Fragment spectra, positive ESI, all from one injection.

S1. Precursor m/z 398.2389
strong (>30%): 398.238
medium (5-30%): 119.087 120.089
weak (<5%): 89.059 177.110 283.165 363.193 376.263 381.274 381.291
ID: Tentative composition C21H33N3NaO3+. This ion alone may not settle the call. tR 0.6 min.

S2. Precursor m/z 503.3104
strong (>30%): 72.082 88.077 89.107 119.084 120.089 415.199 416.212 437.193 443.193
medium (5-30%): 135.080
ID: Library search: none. No confident formula. Low-mass fragments fit 89.107 C4H13N2+, 88.077 C4H10NO+, 72.082 C4H10N+. tR 0.7 min.

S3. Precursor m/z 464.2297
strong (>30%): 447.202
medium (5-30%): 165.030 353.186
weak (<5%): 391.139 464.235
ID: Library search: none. Candidate ion formulas, none certain: C25H35KN3O3+ (score 0.87, explains 83%). Top candidate: [M+K]+ of C25H35N3O3. Under C25H35KN3O3+: main product ions: 447.202 C25H32KN2O3+, 391.139 C21H24KN2O3+. tR 0.8 min.

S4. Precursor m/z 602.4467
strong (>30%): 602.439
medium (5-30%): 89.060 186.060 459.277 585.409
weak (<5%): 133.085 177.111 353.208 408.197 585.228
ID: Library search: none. No confident formula. Low-mass fragments fit 89.060 C4H9O2+. Possible markers: 89.060 (polyethylene glycol unit). tR 0.9 min.

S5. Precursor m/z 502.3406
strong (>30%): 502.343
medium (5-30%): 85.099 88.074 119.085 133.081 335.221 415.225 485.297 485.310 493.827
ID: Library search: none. No confident formula. Low-mass fragments fit 119.085 C9H11+. tR 1.1 min.

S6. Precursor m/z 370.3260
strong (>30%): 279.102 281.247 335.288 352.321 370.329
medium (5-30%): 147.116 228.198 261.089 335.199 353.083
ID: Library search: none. No confident formula. tR 1.3 min.

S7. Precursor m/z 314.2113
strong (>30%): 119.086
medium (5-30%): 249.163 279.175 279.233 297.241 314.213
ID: Ion C20H28NO2+, likely [M+NH4]+ of C20H24O2; structure open. tR 1.4 min.
Peak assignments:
  m/z 119.086 C9H11+
  m/z 249.163 C19H21+
  m/z 279.175 C20H23O+
  m/z 314.213 C20H28NO2+ (precursor)

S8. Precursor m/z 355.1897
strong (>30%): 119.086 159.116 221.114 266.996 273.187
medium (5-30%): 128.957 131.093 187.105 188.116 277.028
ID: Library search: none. No confident formula. Low-mass fragments fit 159.116 C12H15+, 119.086 C9H11+. tR 1.5 min.

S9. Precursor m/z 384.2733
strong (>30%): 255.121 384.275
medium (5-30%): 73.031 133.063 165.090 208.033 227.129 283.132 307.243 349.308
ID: Tentative composition C21H38NO5+. tR 1.5 min.

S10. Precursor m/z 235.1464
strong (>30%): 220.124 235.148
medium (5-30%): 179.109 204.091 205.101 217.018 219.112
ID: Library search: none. Candidate ion formulas, none certain: C18H19+ (score 0.70, explains 37%). tR 1.9 min.

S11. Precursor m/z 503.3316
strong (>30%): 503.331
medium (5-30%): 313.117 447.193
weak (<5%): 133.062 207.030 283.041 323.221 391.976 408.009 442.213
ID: Tentative composition C25H52KO7+. This ion alone may not settle the call. tR 2.1 min.

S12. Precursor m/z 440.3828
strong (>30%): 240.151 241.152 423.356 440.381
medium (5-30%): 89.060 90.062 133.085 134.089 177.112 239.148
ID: Tentative composition C23H52NO6+. What was isolated is the M+2 isotope of that ion. tR 2.2 min.

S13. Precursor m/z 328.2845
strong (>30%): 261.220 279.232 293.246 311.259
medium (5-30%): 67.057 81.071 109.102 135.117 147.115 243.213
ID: Tentatively the lipid FA 18:2;O methyl ester (C19H34O3, [M+NH4]+). tR 2.3 min.
Peak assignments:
  m/z 109.102 C8H13+
  m/z 135.117 C10H15+
  m/z 261.220 C18H29O+
  m/z 279.232 C18H31O2+
  m/z 293.246 C19H33O2+
  m/z 311.259 C19H35O3+

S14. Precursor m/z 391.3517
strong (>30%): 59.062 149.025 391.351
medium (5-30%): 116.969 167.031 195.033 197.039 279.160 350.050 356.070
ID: Ion formula C21H47N2O4+; adduct and structure open. This ion alone may not settle the call. tR 2.3 min.

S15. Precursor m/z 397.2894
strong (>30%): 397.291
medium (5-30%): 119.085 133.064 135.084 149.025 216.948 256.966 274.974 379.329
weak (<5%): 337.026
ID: Ion formula C21H42NaO5+; adduct and structure open. This ion alone may not settle the call. tR 2.6 min.

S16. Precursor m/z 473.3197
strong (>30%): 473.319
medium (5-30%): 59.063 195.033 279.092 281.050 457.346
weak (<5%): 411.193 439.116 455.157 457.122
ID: Tentative composition C24H50KO6+. This ion alone may not settle the call. tR 2.6 min.

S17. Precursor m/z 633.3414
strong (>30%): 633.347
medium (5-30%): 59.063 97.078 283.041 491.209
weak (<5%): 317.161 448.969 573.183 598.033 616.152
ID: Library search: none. No confident formula. tR 3.0 min.

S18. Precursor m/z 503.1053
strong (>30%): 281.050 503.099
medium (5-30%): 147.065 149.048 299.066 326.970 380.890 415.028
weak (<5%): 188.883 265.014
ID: Reads as siloxane background ion. tR 3.1 min.

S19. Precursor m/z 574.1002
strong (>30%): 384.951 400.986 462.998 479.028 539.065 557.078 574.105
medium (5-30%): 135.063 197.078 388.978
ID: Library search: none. No confident formula. Mass differences fit NH3 to 557.078, H2O + NH3 to 539.065. tR 3.3 min.

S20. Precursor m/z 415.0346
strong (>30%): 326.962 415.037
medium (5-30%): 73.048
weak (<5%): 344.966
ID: Tentative composition C23H12O6P+. May be an in-source fragment. tR 3.6 min.

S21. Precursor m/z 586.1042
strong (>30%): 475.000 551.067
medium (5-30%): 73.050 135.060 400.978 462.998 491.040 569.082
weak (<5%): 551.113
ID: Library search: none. No confident formula. Mass differences fit NH3 to 569.082, H2O + NH3 to 551.067. tR 3.8 min.

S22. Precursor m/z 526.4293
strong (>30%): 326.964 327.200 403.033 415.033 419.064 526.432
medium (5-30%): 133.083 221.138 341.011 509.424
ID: Tentative composition C27H60NO8+. This spectrum alone may not be enough to confirm it. Much of the strong signal is not assigned to this ion. tR 3.9 min.

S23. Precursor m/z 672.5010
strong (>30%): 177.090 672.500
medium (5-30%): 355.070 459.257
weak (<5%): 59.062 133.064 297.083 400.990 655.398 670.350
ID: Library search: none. Candidate ion formulas, none certain: C37H70NO9+ (score 0.19, explains 54%). tR 4.2 min.

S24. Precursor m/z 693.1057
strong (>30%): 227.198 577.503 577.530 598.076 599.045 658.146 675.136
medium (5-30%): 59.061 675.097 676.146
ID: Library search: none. No confident formula. Mass differences fit H2O to 675.097. Low-mass fragments fit 59.061 C2H7N2+. tR 4.3 min.

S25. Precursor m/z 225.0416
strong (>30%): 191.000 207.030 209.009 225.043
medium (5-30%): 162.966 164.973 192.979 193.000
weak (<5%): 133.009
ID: Reads as siloxane background ion. tR 4.5 min.

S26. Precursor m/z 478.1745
strong (>30%): 223.063 281.051 297.081 355.069 371.100
medium (5-30%): 207.033 221.083 267.001 299.063 478.176
ID: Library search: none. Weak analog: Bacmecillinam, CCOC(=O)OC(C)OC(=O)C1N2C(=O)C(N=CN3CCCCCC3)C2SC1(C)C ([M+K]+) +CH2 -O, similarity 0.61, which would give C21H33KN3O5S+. No confident formula. tR 4.5 min.

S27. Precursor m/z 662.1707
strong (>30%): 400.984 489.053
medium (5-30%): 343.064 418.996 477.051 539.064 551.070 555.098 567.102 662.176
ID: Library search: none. Candidate ion formulas, none certain: C30H32NO16+ (score 0.22, explains 91%). tR 4.5 min.

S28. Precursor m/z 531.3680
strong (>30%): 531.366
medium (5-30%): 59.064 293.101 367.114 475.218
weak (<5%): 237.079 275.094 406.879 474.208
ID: Tentative composition C31H52N2O3P+. This ion alone may not settle the call. tR 4.7 min.

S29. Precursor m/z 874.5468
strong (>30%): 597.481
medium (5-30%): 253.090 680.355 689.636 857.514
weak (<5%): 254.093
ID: Ion C45H81NO13P+, likely [M+NH4]+ of C45H77O13P; structure open. A better scan would help confirm this. tR 5.0 min.
Peak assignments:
  m/z 253.090 C9H17O8+
  m/z 857.514 C45H78O13P+

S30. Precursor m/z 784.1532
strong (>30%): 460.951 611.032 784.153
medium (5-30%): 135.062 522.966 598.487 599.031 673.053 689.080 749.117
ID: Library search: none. No confident formula. Mass differences fit H2O + NH3 to 749.117. tR 5.2 min.

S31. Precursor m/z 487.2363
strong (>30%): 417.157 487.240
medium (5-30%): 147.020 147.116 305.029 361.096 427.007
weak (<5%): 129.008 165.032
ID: Ion C24H41O6P2+, likely [M+H]+ of C24H40O6P2; structure open. tR 5.2 min.
Peak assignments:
  m/z 147.020 C5H8O3P+
  m/z 147.116 C11H15+
  m/z 361.096 C15H23O6P2+
  m/z 417.157 C19H31O6P2+
  m/z 487.240 C24H41O6P2+ (precursor)
Ranked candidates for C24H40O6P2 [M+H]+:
  CC(C)(C)COP1OCC2(CO1)COP(Oc1ccc(C(C)(C)C)cc1C(C)(C)C)OC2 (in silico) (0.20)
  other (0.80)

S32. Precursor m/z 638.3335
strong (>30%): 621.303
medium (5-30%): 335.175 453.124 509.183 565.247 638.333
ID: Tentative composition C33H54NO7P2+. tR 5.3 min.

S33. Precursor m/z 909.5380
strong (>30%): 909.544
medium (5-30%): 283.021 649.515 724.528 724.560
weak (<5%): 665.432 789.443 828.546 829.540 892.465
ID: Tentatively the lipid PI 38:4 (C47H83O13P, [M+Na]+). tR 6.1 min.
Peak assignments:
  m/z 665.432 C32H67NaO10P+
  m/z 909.544 C47H83NaO13P+ (precursor)

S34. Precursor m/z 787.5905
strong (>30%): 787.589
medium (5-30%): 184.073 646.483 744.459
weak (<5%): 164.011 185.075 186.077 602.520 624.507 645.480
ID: Tentative composition C43H84N2O8P+. tR 6.3 min.
Peak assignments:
  m/z 164.011 C4H7NO4P+
  m/z 184.073 C5H15NO4P+
  m/z 645.480 C36H70O7P+
  m/z 646.483 C35H69NO7P+
  m/z 787.589 C43H84N2O8P+ (precursor)

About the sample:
Sample metadata: run type: pooled QC; method: positive ion mode
Project: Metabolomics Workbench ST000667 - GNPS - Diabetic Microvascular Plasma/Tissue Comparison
